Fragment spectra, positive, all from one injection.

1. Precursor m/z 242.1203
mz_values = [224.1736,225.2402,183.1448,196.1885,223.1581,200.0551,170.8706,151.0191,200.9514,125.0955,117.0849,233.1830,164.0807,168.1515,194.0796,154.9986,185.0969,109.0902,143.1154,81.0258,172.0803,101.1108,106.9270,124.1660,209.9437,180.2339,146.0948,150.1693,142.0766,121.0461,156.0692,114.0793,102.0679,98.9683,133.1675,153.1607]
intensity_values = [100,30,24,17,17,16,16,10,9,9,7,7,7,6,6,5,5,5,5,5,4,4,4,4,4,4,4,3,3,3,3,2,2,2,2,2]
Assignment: Best ion formula, uncertain: C12H20NO2S+. A better scan would help confirm this. Some main peaks are unassigned, so the spectrum may be mixed. Observed at 11.4 min.

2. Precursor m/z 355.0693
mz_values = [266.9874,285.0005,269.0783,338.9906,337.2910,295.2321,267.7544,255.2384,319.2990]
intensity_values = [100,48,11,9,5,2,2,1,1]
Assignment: Likely siloxane background ion. A better scan would help confirm this. Observed at 11.7 min.

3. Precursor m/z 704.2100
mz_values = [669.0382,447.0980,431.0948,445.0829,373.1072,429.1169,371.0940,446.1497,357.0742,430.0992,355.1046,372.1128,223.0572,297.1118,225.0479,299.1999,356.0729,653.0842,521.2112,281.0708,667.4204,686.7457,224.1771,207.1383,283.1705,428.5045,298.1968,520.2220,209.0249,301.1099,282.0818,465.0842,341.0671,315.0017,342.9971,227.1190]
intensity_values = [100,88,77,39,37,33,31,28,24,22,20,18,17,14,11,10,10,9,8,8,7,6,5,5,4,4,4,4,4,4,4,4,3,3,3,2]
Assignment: Likely siloxane background ion. A better scan would help confirm this. Observed at 11.8 min.

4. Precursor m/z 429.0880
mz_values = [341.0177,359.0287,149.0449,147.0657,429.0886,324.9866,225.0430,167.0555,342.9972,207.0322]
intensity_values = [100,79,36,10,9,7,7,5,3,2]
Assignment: Likely siloxane background ion. Observed at 11.8 min.

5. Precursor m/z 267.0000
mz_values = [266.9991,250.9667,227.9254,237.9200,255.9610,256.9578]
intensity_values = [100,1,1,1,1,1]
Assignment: Likely inorganic or metal-containing ion. A better scan would help confirm this. Observed at 11.9 min.

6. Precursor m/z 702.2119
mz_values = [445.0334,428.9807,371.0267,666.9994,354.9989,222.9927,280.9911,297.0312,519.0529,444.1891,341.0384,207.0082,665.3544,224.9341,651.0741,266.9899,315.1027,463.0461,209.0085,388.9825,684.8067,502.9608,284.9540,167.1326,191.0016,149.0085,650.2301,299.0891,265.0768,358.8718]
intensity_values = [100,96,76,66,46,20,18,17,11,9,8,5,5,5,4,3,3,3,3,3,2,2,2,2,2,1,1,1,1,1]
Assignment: Likely siloxane background ion. A better scan would help confirm this. Observed at 11.9 min.

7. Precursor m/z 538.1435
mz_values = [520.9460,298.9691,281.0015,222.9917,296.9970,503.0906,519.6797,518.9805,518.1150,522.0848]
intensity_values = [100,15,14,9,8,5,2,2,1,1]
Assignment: Likely siloxane background ion. A better scan would help confirm this. Observed at 11.9 min.

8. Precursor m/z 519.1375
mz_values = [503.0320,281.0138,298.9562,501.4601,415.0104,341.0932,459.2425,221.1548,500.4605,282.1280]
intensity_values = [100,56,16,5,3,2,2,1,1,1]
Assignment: Likely siloxane background ion. A better scan would help confirm this. Observed at 12.1 min.

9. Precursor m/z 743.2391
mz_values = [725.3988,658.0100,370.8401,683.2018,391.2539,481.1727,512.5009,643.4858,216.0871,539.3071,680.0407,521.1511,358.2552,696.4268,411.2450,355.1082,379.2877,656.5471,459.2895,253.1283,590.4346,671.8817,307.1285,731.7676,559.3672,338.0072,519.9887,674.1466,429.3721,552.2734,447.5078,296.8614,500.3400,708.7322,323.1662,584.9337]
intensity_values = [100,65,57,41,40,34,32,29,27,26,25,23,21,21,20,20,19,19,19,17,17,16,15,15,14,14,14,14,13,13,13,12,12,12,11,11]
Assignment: Best ion formula, uncertain: C33H43O19+. A better scan would help confirm this. Some main peaks are unassigned, so the spectrum may be mixed. Observed at 12.1 min.

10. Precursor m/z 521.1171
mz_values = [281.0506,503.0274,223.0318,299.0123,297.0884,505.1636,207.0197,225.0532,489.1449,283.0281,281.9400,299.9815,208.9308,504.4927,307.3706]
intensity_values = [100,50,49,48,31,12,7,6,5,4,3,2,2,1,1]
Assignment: Likely siloxane background ion. A better scan would help confirm this. Observed at 12.2 min.

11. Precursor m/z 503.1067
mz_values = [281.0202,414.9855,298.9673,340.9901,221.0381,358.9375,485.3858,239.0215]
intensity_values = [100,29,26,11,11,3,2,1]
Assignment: Likely siloxane background ion. A better scan would help confirm this. Observed at 12.2 min.

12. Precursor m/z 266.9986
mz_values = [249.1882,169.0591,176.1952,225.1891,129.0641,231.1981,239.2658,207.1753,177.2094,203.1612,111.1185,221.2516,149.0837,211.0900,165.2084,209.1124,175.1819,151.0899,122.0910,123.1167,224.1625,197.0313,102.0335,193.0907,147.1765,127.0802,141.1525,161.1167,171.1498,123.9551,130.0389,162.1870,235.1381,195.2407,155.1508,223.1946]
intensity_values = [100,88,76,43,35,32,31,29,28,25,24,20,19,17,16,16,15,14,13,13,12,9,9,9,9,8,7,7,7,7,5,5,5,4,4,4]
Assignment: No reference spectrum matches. No formula scored well. Observed at 12.3 min.

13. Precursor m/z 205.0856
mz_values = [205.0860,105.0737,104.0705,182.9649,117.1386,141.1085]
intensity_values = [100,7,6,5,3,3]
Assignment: Best ion formula, uncertain: C12H13O3+. A better scan would help confirm this. Observed at 12.3 min.

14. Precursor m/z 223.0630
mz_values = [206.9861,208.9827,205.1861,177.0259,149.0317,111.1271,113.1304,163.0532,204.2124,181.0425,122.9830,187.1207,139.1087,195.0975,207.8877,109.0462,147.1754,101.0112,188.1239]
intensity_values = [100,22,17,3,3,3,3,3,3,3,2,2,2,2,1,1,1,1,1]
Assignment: Likely siloxane background ion. A better scan would help confirm this. Observed at 12.3 min.

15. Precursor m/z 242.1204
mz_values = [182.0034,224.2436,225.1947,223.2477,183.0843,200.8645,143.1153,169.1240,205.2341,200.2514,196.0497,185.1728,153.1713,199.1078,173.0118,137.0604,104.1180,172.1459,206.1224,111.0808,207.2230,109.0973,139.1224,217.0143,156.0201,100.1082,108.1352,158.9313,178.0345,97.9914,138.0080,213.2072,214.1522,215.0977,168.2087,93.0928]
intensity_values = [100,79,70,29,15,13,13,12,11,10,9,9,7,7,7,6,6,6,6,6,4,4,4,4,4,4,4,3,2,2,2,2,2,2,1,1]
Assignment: Best ion formula, uncertain: C12H20NO2S+. A better scan would help confirm this. Some main peaks are unassigned, so the spectrum may be mixed. Observed at 12.4 min.

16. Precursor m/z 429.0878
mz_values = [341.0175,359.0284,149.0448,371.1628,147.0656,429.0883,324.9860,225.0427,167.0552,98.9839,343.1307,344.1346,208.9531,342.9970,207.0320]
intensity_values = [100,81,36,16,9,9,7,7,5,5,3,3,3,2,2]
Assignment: Likely siloxane background ion. Observed at 12.6 min.

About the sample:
MS platform: LTQ Velos ETD
Run type: blank
Method: LC-MS/MS lipidomics, positive mode
Project: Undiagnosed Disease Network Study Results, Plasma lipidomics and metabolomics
